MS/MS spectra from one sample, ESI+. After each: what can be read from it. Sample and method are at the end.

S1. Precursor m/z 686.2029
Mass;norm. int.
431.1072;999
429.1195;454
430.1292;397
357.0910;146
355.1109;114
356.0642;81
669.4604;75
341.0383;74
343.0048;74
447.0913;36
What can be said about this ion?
Reads as siloxane background ion. A better scan would help confirm this. Confidence 0.93. RT = 1297 s

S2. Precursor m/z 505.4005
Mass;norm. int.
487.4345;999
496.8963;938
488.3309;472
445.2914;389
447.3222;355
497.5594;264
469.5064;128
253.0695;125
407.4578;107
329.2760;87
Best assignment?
Best ion formula, uncertain: C30H53N2O4+. A better scan would help confirm this. RT = 1304 s

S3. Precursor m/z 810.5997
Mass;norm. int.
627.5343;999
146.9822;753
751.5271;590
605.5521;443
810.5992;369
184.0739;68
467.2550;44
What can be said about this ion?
Best ion formula, uncertain: C44H86NNaO8P+. A better scan would help confirm this. Confidence 0.84. RT = 1322 s.
Assigned peaks: 146.9822 C2H5NaO4P+; 467.2550 C23H41NaO6P+; 605.5521 C39H73O4+; 751.5271 C41H77NaO8P+ (loss of C3H9N); 810.5992 precursor

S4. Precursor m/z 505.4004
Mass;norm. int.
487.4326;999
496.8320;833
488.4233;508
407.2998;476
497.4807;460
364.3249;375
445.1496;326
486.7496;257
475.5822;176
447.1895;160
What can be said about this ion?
Best ion formula, uncertain: C30H53N2O4+. A better scan would help confirm this. RT = 1323 s

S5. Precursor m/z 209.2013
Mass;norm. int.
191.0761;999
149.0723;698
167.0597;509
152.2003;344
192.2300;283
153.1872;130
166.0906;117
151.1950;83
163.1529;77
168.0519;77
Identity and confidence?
Composition C13H25N2+; not identified further. A better scan would help confirm this. RT = 1335 s

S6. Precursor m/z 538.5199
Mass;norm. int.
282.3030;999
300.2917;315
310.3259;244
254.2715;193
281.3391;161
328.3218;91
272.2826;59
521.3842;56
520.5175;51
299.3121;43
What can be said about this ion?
Best ion formula, uncertain: C34H68NO3+. A better scan would help confirm this. RT = 1339 s

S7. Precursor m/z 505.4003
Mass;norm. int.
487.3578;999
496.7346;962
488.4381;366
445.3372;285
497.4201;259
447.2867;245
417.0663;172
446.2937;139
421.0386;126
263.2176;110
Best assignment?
Best ion formula, uncertain: C30H53N2O4+. A better scan would help confirm this. RT = 1340 s

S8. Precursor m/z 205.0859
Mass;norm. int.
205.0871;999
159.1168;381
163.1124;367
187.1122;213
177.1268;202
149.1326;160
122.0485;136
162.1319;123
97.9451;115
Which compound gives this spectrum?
Best ion formula, uncertain: C12H13O3+. A better scan would help confirm this. RT = 1342 s

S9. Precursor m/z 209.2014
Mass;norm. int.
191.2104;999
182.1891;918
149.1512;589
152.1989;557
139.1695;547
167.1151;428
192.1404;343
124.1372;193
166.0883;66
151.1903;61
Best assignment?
Composition C13H25N2+; not identified further. A better scan would help confirm this. RT = 1345 s

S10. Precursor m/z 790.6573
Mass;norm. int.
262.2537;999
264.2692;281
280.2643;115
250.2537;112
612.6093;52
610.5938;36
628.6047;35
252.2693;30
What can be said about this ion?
Tentatively the lipid HexCer 42:3;O2 (C48H89NO8, [M+H-H2O]+). Confidence 0.57. RT = 1346 s.
Assigned peaks: 250.2537 C17H32N+; 262.2537 C18H32N+; 264.2692 C18H34N+; 280.2643 C18H34NO+; 612.6093 C42H78NO+

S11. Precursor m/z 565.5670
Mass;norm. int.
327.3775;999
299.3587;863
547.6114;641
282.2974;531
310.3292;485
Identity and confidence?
Composition C36H73N2O2+; not identified further. A better scan would help confirm this. Some main peaks are unassigned, so the spectrum may be mixed. RT = 1352 s

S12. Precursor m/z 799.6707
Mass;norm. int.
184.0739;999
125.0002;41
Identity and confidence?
Ion C46H92N2O6P+, likely [M+H]+ of C46H91N2O6P; structure open. Likely class: Sphingolipids. Confidence 0.92. RT = 1353 s.
Assigned peaks: 125.0002 C2H6O4P+; 184.0739 C5H15NO4P+

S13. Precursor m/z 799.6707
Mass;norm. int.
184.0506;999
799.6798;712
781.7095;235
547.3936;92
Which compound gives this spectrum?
Best ion formula, uncertain: C46H92N2O6P+. A better scan would help confirm this. Confidence 0.80. RT = 1354 s

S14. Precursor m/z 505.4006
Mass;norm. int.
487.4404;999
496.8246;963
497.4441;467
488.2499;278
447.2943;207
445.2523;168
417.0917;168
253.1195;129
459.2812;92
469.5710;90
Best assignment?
Best ion formula, uncertain: C30H53N2O4+. A better scan would help confirm this. RT = 1355 s

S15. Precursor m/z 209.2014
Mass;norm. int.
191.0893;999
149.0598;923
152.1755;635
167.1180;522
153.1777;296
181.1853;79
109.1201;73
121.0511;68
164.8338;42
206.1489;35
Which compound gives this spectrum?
Composition C13H25N2+; not identified further. A better scan would help confirm this. RT = 1355 s

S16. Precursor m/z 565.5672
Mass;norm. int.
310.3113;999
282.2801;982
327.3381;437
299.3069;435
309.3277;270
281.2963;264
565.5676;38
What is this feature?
[M+H]+ of C36H72N2O2; probably N-[2-(hexadecanoylamino)ethyl]octadecanamide, CCCCCCCCCCCCCCCCCC(=O)NCCNC(=O)CCCCCCCCCCCCCCC or a near isomer. Likely class: Fatty Acyls. Confidence 0.73. RT = 1360 s.
Candidates for C36H72N2O2 [M+H]+, with the chance of each: N-[2-(hexadecanoylamino)ethyl]octadecanamide, CCCCCCCCCCCCCCCCCC(=O)NCCNC(=O)CCCCCCCCCCCCCCC 0.73; other 0.27
Assigned peaks: 281.2963 C18H37N2+; 282.2801 C18H36NO+; 299.3069 C18H39N2O+; 309.3277 C20H41N2+; 310.3113 C20H40NO+; 327.3381 C20H43N2O+; 565.5676 precursor

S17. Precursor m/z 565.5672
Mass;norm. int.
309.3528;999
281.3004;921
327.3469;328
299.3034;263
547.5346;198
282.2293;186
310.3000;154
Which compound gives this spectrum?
Best ion formula, uncertain: C36H73N2O2+. RT = 1360 s

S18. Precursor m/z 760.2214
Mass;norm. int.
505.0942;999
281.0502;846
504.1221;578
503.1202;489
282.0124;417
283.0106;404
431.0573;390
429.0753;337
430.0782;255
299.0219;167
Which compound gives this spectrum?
Reads as siloxane background ion. A better scan would help confirm this. Confidence 0.93. RT = 1360 s

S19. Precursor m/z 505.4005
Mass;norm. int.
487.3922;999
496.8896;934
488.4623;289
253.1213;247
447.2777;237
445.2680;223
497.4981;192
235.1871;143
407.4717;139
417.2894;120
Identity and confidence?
Best ion formula, uncertain: C30H53N2O4+. RT = 1363 s

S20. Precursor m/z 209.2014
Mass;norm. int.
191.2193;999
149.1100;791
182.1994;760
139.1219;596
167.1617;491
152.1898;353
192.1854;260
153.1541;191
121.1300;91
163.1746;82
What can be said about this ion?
Composition C13H25N2+; not identified further. A better scan would help confirm this. RT = 1364 s

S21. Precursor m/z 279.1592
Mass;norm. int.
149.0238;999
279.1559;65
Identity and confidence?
Ion C16H23O4+, likely [M+H]+ of C16H22O4; structure open. Likely class: Benzene and substituted derivatives. Confidence 0.85. RT = 1365 s.
Candidates for C16H22O4 [M+H]+, with the chance of each: Octyl hydrogen phthalate, CCCCCCCCOC(=O)c1ccccc1C(=O)O 0.32; Dibutyl phthalate, CCCCOC(=O)c1ccccc1C(=O)OCCCC 0.06; Diisobutyl phthalate, CC(C)COC(=O)c1ccccc1C(=O)OCC(C)C 0.06; other 0.56
Assigned peaks: 149.0238 C8H5O3+

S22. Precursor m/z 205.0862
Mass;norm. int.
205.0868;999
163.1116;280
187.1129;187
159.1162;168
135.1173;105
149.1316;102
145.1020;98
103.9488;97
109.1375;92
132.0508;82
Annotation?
Best ion formula, uncertain: C12H13O3+. A better scan would help confirm this. RT = 1369 s

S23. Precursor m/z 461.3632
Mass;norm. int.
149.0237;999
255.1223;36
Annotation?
Ion C29H49O4+, likely [M+H]+ of C29H48O4; structure open. Likely class: Benzene and substituted derivatives. Confidence 0.84. RT = 1370 s.
Candidates for C29H48O4 [M+H]+, with the chance of each: 1-O-decyl 2-O-undecyl benzene-1,2-dicarboxylate, CCCCCCCCCCCOC(=O)c1ccccc1C(=O)OCCCCCCCCCC 0.15; 2-henicosoxycarbonylbenzoic acid, CCCCCCCCCCCCCCCCCCCCCOC(=O)c1ccccc1C(=O)O 0.15; 2-O-hexadecyl 1-O-pentyl benzene-1,2-dicarboxylate, CCCCCCCCCCCCCCCCOC(=O)c1ccccc1C(=O)OCCCCC 0.03; 2-O-heptan-2-yl 1-O-tetradecyl benzene-1,2-dicarboxylate, CCCCCCCCCCCCCCOC(=O)c1ccccc1C(=O)OC(C)CCCCC 0.03; other 0.64
Assigned peaks: 149.0237 C8H5O3+

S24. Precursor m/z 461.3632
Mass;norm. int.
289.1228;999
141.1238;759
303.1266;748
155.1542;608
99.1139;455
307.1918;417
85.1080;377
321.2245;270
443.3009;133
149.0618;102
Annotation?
Best ion formula, uncertain: C29H49O4+. A better scan would help confirm this. Some main peaks are unassigned, so the spectrum may be mixed. RT = 1370 s

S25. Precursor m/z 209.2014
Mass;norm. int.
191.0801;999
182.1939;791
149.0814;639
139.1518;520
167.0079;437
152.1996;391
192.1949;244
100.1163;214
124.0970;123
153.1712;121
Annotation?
Composition C13H25N2+; not identified further. A better scan would help confirm this. RT = 1374 s

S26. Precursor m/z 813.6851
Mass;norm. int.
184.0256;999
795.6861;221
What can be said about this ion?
Best ion formula, uncertain: C47H94N2O6P+. A better scan would help confirm this. Confidence 0.78. RT = 1380 s

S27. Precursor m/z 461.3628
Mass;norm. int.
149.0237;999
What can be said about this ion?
Ion C29H49O4+, likely [M+H]+ of C29H48O4; structure open. Likely class: Benzene and substituted derivatives. Confidence 0.90. RT = 1380 s.
Candidates for C29H48O4 [M+H]+, with the chance of each: 1-O-decyl 2-O-undecyl benzene-1,2-dicarboxylate, CCCCCCCCCCCOC(=O)c1ccccc1C(=O)OCCCCCCCCCC 0.16; 2-henicosoxycarbonylbenzoic acid, CCCCCCCCCCCCCCCCCCCCCOC(=O)c1ccccc1C(=O)O 0.10; 2-O-heptan-2-yl 1-O-tetradecyl benzene-1,2-dicarboxylate, CCCCCCCCCCCCCCOC(=O)c1ccccc1C(=O)OC(C)CCCCC 0.03; other 0.71
Assigned peaks: 149.0237 C8H5O3+

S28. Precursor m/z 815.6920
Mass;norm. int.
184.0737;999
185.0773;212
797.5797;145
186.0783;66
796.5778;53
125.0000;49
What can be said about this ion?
Tentatively the lipid SM 42:2;O2 (C47H93N2O6P, [M+H]+). What was isolated is the M+2 isotope of that ion. Confidence 0.68. RT = 1383 s

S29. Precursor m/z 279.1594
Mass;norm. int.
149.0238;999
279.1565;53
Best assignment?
Tentatively Dibutyl phthalate, CCCCOC(=O)c1ccccc1C(=O)OCCCC or a related isomer (C16H22O4, [M+H]+). Likely class: Benzene and substituted derivatives. Confidence 0.53. RT = 1386 s.
Candidates for C16H22O4 [M+H]+, with the chance of each: Dibutyl phthalate, CCCCOC(=O)c1ccccc1C(=O)OCCCC 0.37; Octyl hydrogen phthalate, CCCCCCCCOC(=O)c1ccccc1C(=O)O 0.07; Diisobutyl phthalate, CC(C)COC(=O)c1ccccc1C(=O)OCC(C)C 0.06; other 0.50
Assigned peaks: 149.0238 C8H5O3+; 279.1565 precursor

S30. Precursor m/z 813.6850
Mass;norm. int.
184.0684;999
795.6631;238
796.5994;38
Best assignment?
Best ion formula, uncertain: C47H94N2O6P+. This ion alone may not settle the call. RT = 1388 s

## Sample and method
MS platform: LTQ Velos ETD
Method: lipidomics LC-MS/MS positive mode
Run type: pooled QC
Data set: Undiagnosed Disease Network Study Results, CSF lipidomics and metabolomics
Keywords: metabolomics, lipidomics, rare disease, undiagnosed diseases, cerebrospinal fluid
